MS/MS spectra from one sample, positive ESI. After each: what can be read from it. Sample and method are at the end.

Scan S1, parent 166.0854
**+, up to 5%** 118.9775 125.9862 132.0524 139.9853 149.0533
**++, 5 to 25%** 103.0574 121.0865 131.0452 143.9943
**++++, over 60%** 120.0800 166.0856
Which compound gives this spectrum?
Likely Phenylalanine, NC(Cc1ccccc1)C(=O)O (C9H11NO2, [M+H]+). Likely class: Carboxylic acids and derivatives. This scan alone may not settle the call. (p = 0.88). Retention 0.8 min.
Fragment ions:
  m/z 120.0800 C8H10N+ phenylalanine immonium
  m/z 166.0856 precursor
Structure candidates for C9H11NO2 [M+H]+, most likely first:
  Phenylalanine, NC(Cc1ccccc1)C(=O)O 0.88
  not listed 0.12

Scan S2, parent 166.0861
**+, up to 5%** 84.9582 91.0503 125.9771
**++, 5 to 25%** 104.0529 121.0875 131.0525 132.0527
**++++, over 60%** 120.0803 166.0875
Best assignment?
Likely formula C9H11NO2 ([M+H]+, ion C9H12NO2+). This scan alone may not settle the call. (p = 0.75). Retention 0.8 min.
Fragment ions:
  m/z 120.0803 C8H10N+ (CH2O2 lost)
  m/z 121.0875 C8H11N+•
  m/z 166.0875 precursor

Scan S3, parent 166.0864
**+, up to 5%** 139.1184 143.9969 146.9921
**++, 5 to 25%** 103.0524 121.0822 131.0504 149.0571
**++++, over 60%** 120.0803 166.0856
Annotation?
Likely Phenylalanine, NC(Cc1ccccc1)C(=O)O (C9H11NO2, [M+H]+). This scan alone may not settle the call. (p = 0.78). Retention 0.9 min.
Fragment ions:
  m/z 120.0803 C8H10N+ phenylalanine immonium
  m/z 166.0856 precursor
Structure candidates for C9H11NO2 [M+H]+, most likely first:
  Phenylalanine, NC(Cc1ccccc1)C(=O)O 0.78
  not listed 0.22

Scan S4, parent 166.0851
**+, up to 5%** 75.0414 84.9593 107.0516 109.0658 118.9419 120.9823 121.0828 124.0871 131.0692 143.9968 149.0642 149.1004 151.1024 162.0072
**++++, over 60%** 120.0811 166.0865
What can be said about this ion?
Likely formula C9H11NO2 ([M+H]+, ion C9H12NO2+). This scan alone may not settle the call. (p = 0.84). Retention 0.9 min.
Fragment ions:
  m/z 109.0658 C7H9O+ (C2H3NO lost)
  m/z 120.0811 C8H10N+ (CH2O2 lost)
  m/z 166.0865 precursor
Structure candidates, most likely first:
  Phenylalanine, NC(Cc1ccccc1)C(=O)O as [M+H]+ 0.28
  Cinnamic acid, O=C(O)C=Cc1ccccc1 as [M+NH4]+ 0.05
  not listed 0.67

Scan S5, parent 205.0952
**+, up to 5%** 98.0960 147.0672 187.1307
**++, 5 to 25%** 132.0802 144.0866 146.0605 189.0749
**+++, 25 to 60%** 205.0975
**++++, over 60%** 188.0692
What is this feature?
Likely Tryptophan, NC(Cc1c[nH]c2ccccc12)C(=O)O (C11H12N2O2, [M+H]+). Likely class: Indoles and derivatives. (p = 0.81). Retention 1.7 min.
Fragment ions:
  m/z 132.0802 C9H10N+ (C2H3NO2 lost)
  m/z 146.0605 C9H8NO+ (C2H5NO lost)
  m/z 188.0692 C11H10NO2+ (NH3 lost)
  m/z 205.0975 precursor
Structure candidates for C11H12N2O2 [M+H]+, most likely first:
  Tryptophan, NC(Cc1c[nH]c2ccccc12)C(=O)O 0.81
  not listed 0.19

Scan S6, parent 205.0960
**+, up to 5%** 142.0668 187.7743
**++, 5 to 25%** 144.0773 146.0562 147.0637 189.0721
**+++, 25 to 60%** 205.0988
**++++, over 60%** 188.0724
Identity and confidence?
Best ion formula, uncertain: C11H13N2O2+. This scan alone may not settle the call. Retention 1.8 min.

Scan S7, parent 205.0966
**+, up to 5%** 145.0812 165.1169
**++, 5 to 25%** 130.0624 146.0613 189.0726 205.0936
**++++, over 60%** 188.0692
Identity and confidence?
Likely Tryptophan, NC(Cc1c[nH]c2ccccc12)C(=O)O (C11H12N2O2, [M+H]+). Likely class: Indoles and derivatives. This scan alone may not settle the call. (p = 0.72). Retention 1.8 min.
Fragment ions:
  m/z 188.0692 C11H10NO2+ (NH3 lost)
Structure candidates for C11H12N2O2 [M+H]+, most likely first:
  Tryptophan, NC(Cc1c[nH]c2ccccc12)C(=O)O 0.72
  not listed 0.28

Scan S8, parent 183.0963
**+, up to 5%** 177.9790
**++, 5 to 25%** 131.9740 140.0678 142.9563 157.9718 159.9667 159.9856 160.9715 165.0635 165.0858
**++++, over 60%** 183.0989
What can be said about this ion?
Reads as inorganic or metal-containing ion. This scan alone may not settle the call. (p = 0.73). Retention 1.8 min.

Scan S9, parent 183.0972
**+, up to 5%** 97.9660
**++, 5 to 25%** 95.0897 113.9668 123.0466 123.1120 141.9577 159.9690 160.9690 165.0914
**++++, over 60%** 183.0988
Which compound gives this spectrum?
Best ion formula, uncertain: C6H11N6O+. This scan alone may not settle the call. Retention 1.8 min.

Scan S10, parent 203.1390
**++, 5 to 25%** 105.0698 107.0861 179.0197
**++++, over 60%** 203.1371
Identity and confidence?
Likely formula C9H18N2O3 ([M+H]+, ion C9H19N2O3+). This scan alone may not settle the call. (p = 0.73). Retention 2.5 min.
Fragment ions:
  m/z 105.0698 C8H9+ (CH10N2O3 lost)
  m/z 107.0861 C8H11+ (CH8N2O3 lost)
  m/z 203.1371 precursor

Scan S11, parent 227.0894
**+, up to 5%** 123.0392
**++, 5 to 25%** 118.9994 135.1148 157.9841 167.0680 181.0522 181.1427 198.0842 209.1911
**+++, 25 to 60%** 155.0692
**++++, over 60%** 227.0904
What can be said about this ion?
Ion formula C11H15O5+; adduct and structure open. This scan alone may not settle the call. Retention 2.6 min.

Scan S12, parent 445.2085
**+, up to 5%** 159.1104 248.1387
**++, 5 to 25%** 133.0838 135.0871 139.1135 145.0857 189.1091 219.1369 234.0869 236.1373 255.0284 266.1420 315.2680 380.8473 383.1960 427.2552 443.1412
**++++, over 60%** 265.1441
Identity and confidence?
Likely formula C21H32O10 ([M+H]+, ion C21H33O10+). This scan alone may not settle the call. (p = 0.77). Retention 2.7 min.
Fragment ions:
  m/z 145.0857 C7H13O3+
  m/z 219.1369 C14H19O2+
  m/z 265.1441 C15H21O4+
Structure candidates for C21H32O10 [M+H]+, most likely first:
  dihydrophaseic acid 4-O-glucoside, CC(C=CC1(O)C2(C)COC1(C)CC(OC1OC(CO)C(O)C(O)C1O)C2)=CC(=O)O 0.19
  not listed 0.81

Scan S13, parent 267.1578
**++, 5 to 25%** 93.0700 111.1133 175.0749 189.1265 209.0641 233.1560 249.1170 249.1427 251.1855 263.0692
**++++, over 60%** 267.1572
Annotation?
Best ion formula, uncertain: C15H23O4+. This scan alone may not settle the call. Retention 2.8 min.

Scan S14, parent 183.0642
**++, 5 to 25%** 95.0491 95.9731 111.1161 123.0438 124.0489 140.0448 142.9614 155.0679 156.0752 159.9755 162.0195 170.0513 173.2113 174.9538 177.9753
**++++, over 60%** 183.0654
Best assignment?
Likely formula C9H10O4 ([M+H]+, ion C9H11O4+). Retention 2.8 min.

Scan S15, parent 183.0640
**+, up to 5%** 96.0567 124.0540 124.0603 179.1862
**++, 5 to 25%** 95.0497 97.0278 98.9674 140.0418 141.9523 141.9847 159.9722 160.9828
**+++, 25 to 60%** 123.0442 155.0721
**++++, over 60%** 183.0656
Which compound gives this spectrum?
Likely Syringaldehyde, COc1cc(C=O)cc(OC)c1O (C9H10O4, [M+H]+). Retention 2.8 min.

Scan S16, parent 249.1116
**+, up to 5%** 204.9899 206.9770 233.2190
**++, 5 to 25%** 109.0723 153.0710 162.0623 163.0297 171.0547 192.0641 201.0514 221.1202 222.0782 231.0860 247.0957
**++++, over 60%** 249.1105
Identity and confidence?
Best ion formula, uncertain: C12H18NaO4+. This scan alone may not settle the call. Retention 2.9 min.

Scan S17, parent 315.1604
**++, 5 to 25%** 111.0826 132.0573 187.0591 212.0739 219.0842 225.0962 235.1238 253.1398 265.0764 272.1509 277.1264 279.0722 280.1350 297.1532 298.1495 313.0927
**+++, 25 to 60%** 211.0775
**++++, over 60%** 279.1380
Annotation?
Likely formula C19H22O4 ([M+H]+, ion C19H23O4+). This scan alone may not settle the call. (p = 0.75). Retention 2.9 min.
Fragment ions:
  m/z 279.1380 C19H19O2+ (2 H2O lost)

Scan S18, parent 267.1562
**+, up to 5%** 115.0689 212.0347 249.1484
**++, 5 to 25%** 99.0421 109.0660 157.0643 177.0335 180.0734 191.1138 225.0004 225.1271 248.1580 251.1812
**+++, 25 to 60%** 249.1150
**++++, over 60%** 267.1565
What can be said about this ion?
Ion formula C13H24NaO4+; adduct and structure open. This scan alone may not settle the call. Retention 3.0 min.

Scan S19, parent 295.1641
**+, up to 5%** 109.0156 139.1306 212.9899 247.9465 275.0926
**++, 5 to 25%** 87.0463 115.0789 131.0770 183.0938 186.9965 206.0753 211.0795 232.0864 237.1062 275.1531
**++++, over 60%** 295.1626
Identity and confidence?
Best ion formula, uncertain: C15H23N2O4+. This scan alone may not settle the call. Retention 3.0 min.

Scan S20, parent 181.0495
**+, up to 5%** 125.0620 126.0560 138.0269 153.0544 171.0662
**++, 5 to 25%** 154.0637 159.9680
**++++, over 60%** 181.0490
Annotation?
Best ion formula, uncertain: C9H9O4+. Retention 3.1 min.

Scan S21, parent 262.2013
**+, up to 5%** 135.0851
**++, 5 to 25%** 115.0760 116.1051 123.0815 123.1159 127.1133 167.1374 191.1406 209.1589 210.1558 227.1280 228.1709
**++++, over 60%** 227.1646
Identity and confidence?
Likely formula C13H24O4 ([M+NH4]+, ion C13H28NO4+). This scan alone may not settle the call. (p = 0.92). Retention 3.1 min.
Fragment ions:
  m/z 115.0760 C6H11O2+
  m/z 123.0815 C8H11O+
  m/z 123.1159 C9H15+
  m/z 227.1646 C13H23O3+ (H2O + NH3 lost)

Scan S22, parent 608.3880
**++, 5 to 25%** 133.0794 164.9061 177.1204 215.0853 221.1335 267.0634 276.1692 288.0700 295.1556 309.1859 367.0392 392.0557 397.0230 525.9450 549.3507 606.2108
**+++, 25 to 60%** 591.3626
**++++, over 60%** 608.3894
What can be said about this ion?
Best ion formula, uncertain: C26H58NO14+. This scan alone may not settle the call. Retention 3.1 min.

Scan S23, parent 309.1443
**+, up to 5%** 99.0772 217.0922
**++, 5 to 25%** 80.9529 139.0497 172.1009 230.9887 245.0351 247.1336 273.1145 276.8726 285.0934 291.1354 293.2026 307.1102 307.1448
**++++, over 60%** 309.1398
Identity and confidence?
Mass differences fit H2O to 291.1354. Small ions: 139.0497 C6H7N2O2+. No confident formula. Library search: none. Retention 3.2 min.

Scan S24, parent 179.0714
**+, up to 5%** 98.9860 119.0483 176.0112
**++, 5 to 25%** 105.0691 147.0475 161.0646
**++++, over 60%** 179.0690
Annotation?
Likely formula C10H10O3 ([M+H]+, ion C10H11O3+). Retention 3.2 min.

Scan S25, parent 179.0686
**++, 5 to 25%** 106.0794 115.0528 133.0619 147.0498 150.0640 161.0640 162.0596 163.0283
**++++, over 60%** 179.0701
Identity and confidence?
Ion formula C10H11O3+; adduct and structure open. This scan alone may not settle the call. Retention 3.2 min.

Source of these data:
Organism: Homo sapiens
Instrument: maXis
Preparation in this study: Skin swabs extracted and analysed by untargeted LC-MS/MS on a maXis QTOF instrument.
Material: skin swab
Clinical group: psoriasis
Dataset: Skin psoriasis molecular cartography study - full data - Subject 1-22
Tags: Skin, Psoriasis
Repository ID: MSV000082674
